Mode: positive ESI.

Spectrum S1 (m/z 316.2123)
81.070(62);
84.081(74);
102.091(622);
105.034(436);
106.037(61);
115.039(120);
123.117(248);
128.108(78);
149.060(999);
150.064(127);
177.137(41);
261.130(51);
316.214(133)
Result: Tentative composition C16H30NO5+. Retention 2.1 min.
Assigned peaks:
- m/z 316.214 C16H30NO5+ precursor
- m/z 149.060 C9H9O2+
- m/z 123.117 C9H15+
- m/z 115.039 C5H7O3+
- m/z 105.034 C7H5O+
- m/z 81.070 C6H9+

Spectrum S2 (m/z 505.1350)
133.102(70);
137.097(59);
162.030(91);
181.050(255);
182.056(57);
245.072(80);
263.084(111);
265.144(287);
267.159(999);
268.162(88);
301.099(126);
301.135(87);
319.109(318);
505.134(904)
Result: Tentative composition C22H26NaO12+. A better scan would help confirm this. Retention 3.3 min.
Assigned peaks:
- m/z 505.134 C22H26NaO12+ precursor
- m/z 181.050 C9H9O4+
- m/z 137.097 C9H13O+
- m/z 133.102 C10H13+
Structure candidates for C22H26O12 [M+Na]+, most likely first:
- 4-Hydroxy-2-methoxyphenol 1-O-(6-O-syringoyl)glucoside, COc1cc(O)ccc1OC1OC(COC(=O)c2cc(OC)c(O)c(OC)c2)C(O)C(O)C1O: 0.07
- COc1cc(OC2OC(COC(=O)c3cc(OC)c(O)c(OC)c3)C(O)C(O)C2O)ccc1O: 0.06
- other: 0.87

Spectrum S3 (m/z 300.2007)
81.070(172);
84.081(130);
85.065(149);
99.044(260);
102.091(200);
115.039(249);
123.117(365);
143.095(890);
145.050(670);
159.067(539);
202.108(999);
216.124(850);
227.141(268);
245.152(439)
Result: Low-mass fragments fit 84.081 C5H10N+. Retention 2.8 min.

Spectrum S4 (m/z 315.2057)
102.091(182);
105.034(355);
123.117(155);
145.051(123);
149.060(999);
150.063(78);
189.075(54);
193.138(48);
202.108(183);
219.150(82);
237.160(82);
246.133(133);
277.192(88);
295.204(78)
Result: Formula candidates: C19H27N2O2+ (70% of fragment height). Retention 2.7 min.

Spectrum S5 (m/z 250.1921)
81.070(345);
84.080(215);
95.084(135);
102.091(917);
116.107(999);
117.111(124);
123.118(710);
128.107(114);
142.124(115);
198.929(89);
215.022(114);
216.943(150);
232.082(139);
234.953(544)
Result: Low-mass fragments fit 123.118 C9H15+, 84.080 C5H10N+. Possible markers: 84.080 (lysine or pipecolate immonium). Formula candidates: C14H24N3O+ (57% of fragment height). Retention 2.5 min.

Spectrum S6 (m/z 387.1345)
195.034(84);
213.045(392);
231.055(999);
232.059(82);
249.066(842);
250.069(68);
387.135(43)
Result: Formula candidates: C20H20FN2O5+ (97% of fragment height). Retention 3.0 min.

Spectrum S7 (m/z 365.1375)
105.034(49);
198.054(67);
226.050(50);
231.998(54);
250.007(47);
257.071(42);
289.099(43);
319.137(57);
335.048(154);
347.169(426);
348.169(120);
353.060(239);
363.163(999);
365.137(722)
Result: Ion formula C20H22NaO5+; adduct and structure open. Another ion of the same compound would help confirm this. Much of the strong signal is not assigned to this ion. Retention 2.5 min.

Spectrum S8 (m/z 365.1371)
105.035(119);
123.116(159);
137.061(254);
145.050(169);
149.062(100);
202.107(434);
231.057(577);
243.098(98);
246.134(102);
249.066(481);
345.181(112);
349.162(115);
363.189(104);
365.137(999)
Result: Tentative composition C20H22NaO5+. A better scan would help confirm this. Retention 2.9 min.

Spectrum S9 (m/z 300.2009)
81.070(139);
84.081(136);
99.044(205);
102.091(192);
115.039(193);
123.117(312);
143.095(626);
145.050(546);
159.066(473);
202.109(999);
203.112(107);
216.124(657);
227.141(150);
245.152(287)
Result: Low-mass fragments fit 84.081 C5H10N+. Retention 2.8 min.

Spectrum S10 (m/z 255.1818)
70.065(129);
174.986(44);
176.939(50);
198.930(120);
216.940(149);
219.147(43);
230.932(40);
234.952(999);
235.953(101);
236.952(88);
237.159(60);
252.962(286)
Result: Tentative composition C12H23N4O2+. Another ion of the same compound would help confirm this. Much of the strong signal is not assigned to this ion. Retention 2.2 min.

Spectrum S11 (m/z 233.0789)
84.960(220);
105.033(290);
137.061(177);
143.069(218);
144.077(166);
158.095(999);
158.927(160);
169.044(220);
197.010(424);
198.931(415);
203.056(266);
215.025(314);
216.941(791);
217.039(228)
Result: Ion formula C11H14NaO4+; adduct and structure open. Another ion of the same compound would help confirm this. Much of the strong signal is not assigned to this ion. Retention 1.9 min.

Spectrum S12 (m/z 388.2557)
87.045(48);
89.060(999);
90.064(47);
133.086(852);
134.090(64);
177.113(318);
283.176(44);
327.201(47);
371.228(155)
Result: [M+NH4]+ of C16H34O9, probably Octaethylene glycol, OCCOCCOCCOCCOCCOCCOCCOCCO. Retention 2.8 min.
Assigned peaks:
- m/z 371.228 C16H35O9+ loss of NH3
- m/z 327.201 C14H31O8+ from *OCCOCCOCCOCCOCCOCCOCCO
- m/z 283.176 C12H27O7+ from *OCCOCCOCCOCCOCCOCCO
- m/z 177.113 C8H17O4+ from *CCOCCOCCOCCO
- m/z 133.086 C6H13O3+ from *CCOCCOCCO
- m/z 89.060 C4H9O2+ from *CCOCCO
- m/z 87.045 C4H7O2+
Structure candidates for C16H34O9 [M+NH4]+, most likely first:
- Octaethylene glycol, OCCOCCOCCOCCOCCOCCOCCOCCO: 0.89
- other: 0.11

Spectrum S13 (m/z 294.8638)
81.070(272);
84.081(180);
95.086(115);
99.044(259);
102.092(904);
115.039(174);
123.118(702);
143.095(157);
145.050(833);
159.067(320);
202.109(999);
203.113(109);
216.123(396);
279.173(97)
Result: Low-mass fragments fit 84.081 C5H10N+. Possible markers: 84.081 (lysine or pipecolate immonium). Retention 3.1 min.

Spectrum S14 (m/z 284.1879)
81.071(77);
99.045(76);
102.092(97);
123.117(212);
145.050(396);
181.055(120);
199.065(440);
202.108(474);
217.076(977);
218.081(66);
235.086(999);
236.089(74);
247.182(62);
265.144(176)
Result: Tentative composition C15H26NO4+. A better scan would help confirm this. Much of the strong signal is not assigned to this ion. Retention 3.0 min.

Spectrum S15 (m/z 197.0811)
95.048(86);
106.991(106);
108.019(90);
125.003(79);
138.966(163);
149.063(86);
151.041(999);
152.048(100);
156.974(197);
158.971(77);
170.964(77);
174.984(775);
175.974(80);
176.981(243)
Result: Tentative composition C10H13O4+. Much of the strong signal is not assigned to this ion. Retention 2.2 min.

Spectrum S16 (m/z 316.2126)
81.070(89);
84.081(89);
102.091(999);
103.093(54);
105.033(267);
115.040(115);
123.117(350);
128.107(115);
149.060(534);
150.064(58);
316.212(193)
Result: Ion C16H30NO5+, likely [M+H]+ of C16H29NO5; structure open. Retention 2.1 min.
Assigned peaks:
- m/z 316.212 C16H30NO5+ precursor
- m/z 149.060 C9H9O2+
- m/z 128.107 C7H14NO+
- m/z 123.117 C9H15+
- m/z 115.040 C5H7O3+
- m/z 105.033 C7H5O+
- m/z 102.091 C5H12NO+
- m/z 84.081 C5H10N+
- m/z 81.070 C6H9+
Structure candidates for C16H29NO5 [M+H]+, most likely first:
- COC(=O)CCC(=O)OCCN1C(C)(C)CC(O)CC1(C)C: 0.21
- COC(=O)CCC(=O)OC1CC(C)(C)N(CCO)C(C)(C)C1 (in silico): 0.06
- other: 0.73

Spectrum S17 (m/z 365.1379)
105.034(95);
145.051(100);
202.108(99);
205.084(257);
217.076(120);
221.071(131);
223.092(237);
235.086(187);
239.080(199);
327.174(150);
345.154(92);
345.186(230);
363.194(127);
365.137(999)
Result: Tentative composition C20H22NaO5+. A better scan would help confirm this. Retention 3.1 min.

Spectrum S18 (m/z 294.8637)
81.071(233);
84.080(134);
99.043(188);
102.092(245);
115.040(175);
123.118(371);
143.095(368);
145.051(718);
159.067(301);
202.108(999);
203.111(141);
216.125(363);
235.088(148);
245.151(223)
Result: Low-mass fragments fit 84.080 C5H10N+, 81.071 C6H9+. Retention 3.0 min.

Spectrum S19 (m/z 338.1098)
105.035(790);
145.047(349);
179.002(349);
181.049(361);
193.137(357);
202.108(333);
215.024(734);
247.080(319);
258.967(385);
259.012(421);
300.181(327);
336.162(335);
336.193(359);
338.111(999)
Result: Formula candidates: C14H22NNaO5P+ (57% of fragment height). Retention 3.2 min.

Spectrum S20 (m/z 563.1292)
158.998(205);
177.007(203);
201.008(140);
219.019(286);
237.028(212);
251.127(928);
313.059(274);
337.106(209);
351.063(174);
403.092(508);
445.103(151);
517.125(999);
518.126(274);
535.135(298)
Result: Losses from the precursor: CO to 535.135, CH2O2 to 517.125. Formula candidates: C28H23N2O11+ (95% of fragment height). Retention 2.5 min.

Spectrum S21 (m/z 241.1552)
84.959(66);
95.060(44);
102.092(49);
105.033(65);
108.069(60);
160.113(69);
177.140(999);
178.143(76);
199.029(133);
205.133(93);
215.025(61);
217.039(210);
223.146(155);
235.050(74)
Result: Tentative composition C12H21N2O3+. May be an in-source fragment. Retention 1.9 min.
Assigned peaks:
- m/z 223.146 C12H19N2O2+ loss of H2O
- m/z 205.133 C12H17N2O+ loss of 2 H2O
- m/z 177.140 C11H17N2+ loss of CH2O2 + H2O
- m/z 160.113 C11H14N+ loss of CH7NO3
- m/z 105.033 C7H5O+
- m/z 102.092 C5H12NO+
- m/z 95.060 C5H7N2+

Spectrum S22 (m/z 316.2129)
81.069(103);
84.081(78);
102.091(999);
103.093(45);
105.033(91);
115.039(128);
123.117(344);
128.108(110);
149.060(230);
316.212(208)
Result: Ion C16H30NO5+, likely [M+H]+ of C16H29NO5; structure open. Class: Fatty Acyls. Retention 2.2 min.
Assigned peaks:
- m/z 316.212 C16H30NO5+ precursor
- m/z 149.060 C9H9O2+
- m/z 128.108 C7H14NO+
- m/z 123.117 C9H15+
- m/z 115.039 C5H7O3+
- m/z 105.033 C7H5O+
- m/z 102.091 C5H12NO+
- m/z 84.081 C5H10N+
- m/z 81.069 C6H9+
Structure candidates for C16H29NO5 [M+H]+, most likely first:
- COC(=O)CCC(=O)OCCN1C(C)(C)CC(O)CC1(C)C: 0.11
- CC1(C)CC(OC(=O)CCCC(=O)O)CC(C)(C)N1CCO (in silico): 0.03
- COC(=O)CCC(=O)OC1CC(C)(C)N(CCO)C(C)(C)C1 (in silico): 0.03
- other: 0.83

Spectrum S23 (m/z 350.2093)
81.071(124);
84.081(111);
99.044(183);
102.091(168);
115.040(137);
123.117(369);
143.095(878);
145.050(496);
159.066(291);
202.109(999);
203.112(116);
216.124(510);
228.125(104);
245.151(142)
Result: Tentative composition C18H28N3O4+. This spectrum alone may not be enough to confirm it. Retention 3.2 min.
Assigned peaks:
- m/z 216.124 C10H18NO4+
- m/z 202.109 C9H16NO4+
- m/z 159.066 C7H11O4+
- m/z 145.050 C6H9O4+
- m/z 123.117 C9H15+
- m/z 115.040 C5H7O3+
- m/z 102.091 C5H12NO+
- m/z 99.044 C5H7O2+
- m/z 84.081 C5H10N+
- m/z 81.071 C6H9+

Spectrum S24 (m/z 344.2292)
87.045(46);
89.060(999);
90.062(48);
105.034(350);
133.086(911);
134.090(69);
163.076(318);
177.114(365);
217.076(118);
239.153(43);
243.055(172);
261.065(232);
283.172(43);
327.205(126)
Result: [M+NH4]+ of C14H30O8, probably heptaethylene glycol, OCCOCCOCCOCCOCCOCCOCCO. Retention 2.6 min.
Assigned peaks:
- m/z 327.205 C14H31O8+ loss of NH3
- m/z 283.172 C12H27O7+ from *OCCOCCOCCOCCOCCOCCO
- m/z 177.114 C8H17O4+ from *CCOCCOCCOCCO
- m/z 163.076 C10H11O2+
- m/z 133.086 C6H13O3+ from *CCOCCOCCO
- m/z 105.034 C7H5O+
- m/z 89.060 C4H9O2+ from *CCOCCO
- m/z 87.045 C4H7O2+
Structure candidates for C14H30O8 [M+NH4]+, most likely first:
- heptaethylene glycol, OCCOCCOCCOCCOCCOCCOCCO: 0.84
- other: 0.16

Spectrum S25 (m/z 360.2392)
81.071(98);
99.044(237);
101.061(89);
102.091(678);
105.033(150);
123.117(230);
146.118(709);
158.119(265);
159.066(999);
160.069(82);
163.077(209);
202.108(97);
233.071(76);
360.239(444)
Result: Formula candidates: C18H34NO6+ (82% of fragment height). If C18H34NO6+: peaks explained: 202.108 C9H16NO4+, 163.077 C10H11O2+, 159.066 C7H11O4+, 158.119 C8H16NO2+, 146.118 C7H16NO2+, 123.117 C9H15+, 105.033 C7H5O+, 102.091 C5H12NO+, 101.061 C5H9O2+, 99.044 C5H7O2+, 81.071 C6H9+. Retention 2.8 min.

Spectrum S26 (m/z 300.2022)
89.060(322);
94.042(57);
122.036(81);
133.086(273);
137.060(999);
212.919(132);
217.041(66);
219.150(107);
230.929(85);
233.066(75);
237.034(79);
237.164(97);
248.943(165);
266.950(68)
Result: [M+NH4]+ of C12H26O7, probably Hexaethylene glycol, OCCOCCOCCOCCOCCOCCO. A better scan would help confirm this. Retention 2.0 min.
Assigned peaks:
- m/z 137.060 C8H9O2+
- m/z 133.086 C6H13O3+ from *CCOCCOCCO
- m/z 89.060 C4H9O2+ from *CCOCCO
Structure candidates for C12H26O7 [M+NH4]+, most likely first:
- Hexaethylene glycol, OCCOCCOCCOCCOCCOCCO: 0.80
- other: 0.20

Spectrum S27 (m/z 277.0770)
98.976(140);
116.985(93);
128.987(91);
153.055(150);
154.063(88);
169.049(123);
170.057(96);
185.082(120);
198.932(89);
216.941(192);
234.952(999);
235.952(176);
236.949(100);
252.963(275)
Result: Tentative composition C12H13N4O2S+. A better scan would help confirm this. Much of the strong signal is not assigned to this ion. Retention 2.4 min.

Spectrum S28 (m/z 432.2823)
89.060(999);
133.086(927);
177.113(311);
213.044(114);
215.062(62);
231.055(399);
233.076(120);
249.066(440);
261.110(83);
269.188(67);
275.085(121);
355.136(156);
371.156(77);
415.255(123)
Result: [M+NH4]+ of C18H38O10, probably Nonaethylene glycol, OCCOCCOCCOCCOCCOCCOCCOCCOCCO. Retention 3.0 min.
Assigned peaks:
- m/z 415.255 C18H39O10+ loss of NH3
- m/z 177.113 C8H17O4+ from *CCOCCOCCOCCO
- m/z 133.086 C6H13O3+ from *CCOCCOCCO
- m/z 89.060 C4H9O2+ from *CCOCCO
Structure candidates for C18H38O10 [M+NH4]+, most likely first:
- Nonaethylene glycol, OCCOCCOCCOCCOCCOCCOCCOCCOCCO: 0.81
- other: 0.19

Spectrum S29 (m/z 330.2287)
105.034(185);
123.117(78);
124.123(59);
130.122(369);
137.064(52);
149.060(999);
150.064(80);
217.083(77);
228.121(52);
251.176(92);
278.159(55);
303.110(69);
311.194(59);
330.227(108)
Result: Tentative composition C17H32NO5+. Retention 2.8 min.
Assigned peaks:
- m/z 330.227 C17H32NO5+ precursor
- m/z 228.121 C11H18NO4+
- m/z 149.060 C9H9O2+
- m/z 130.122 C7H16NO+
- m/z 123.117 C9H15+
- m/z 105.034 C7H5O+

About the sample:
Organism or sample type: Homo sapiens
Acquired on: impact
Study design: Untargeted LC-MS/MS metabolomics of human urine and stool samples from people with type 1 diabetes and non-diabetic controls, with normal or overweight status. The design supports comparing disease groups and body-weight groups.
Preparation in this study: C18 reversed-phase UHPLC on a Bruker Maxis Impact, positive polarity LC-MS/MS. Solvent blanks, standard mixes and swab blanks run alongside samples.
Sample metadata: material: Stool; method: C18 RP-UHPLC, positive mode, Bruker Maxis Impact
Study: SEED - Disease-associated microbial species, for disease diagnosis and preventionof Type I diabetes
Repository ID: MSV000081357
